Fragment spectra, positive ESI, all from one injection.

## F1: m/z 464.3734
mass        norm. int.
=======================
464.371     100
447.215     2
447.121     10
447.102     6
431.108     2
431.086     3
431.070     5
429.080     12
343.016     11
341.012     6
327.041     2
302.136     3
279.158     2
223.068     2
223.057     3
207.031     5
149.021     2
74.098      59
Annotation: Tentative composition C28H50NO4+. A better scan would help confirm this. RT 647 s.

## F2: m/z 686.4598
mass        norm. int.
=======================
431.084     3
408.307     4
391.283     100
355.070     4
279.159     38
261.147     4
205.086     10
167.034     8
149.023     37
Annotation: Tentative formulas, best first: C33H69NO11P+, score 0.08. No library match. RT 720 s.

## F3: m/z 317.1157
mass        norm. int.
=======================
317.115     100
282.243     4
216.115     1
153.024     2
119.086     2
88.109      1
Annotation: Tentative composition C16H22KO4+. Another ion of the same compound would help confirm this. RT 675 s.

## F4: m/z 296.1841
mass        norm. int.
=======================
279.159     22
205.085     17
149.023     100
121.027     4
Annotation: [M+NH4]+ of C16H22O4; probably Dibutyl phthalate, CCCCOC(=O)c1ccccc1C(=O)OCCCC or a near isomer. Estimated probability 0.90. RT 674 s.
Peaks: 149.023 C8H5O3+ | 279.159 C16H23O4+ (NH3 lost)
Structure candidates for C16H22O4 [M+NH4]+, most likely first: Dibutyl phthalate, CCCCOC(=O)c1ccccc1C(=O)OCCCC 0.45 | Diisobutyl phthalate, CC(C)COC(=O)c1ccccc1C(=O)OCC(C)C 0.03 | other 0.52

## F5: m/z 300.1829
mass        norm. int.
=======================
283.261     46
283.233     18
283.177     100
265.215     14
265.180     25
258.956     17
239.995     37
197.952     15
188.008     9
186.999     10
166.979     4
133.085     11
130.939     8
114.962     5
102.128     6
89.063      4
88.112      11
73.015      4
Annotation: Low-mass fragments fit 102.128 C6H16N+, 88.112 C5H14N+. No confident formula. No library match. RT 730 s.

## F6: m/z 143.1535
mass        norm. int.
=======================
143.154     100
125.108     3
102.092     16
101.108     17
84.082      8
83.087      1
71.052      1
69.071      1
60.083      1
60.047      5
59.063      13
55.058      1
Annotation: Tentative composition C8H19N2+. This spectrum alone may not be enough to confirm it. RT 723 s.

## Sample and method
Method: QTOF positive mode
Material: lipid standards
Run type: standard
Study: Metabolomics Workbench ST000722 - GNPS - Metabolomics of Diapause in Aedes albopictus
Tags: Metabolomics Workbench, ST000722, MS analysis
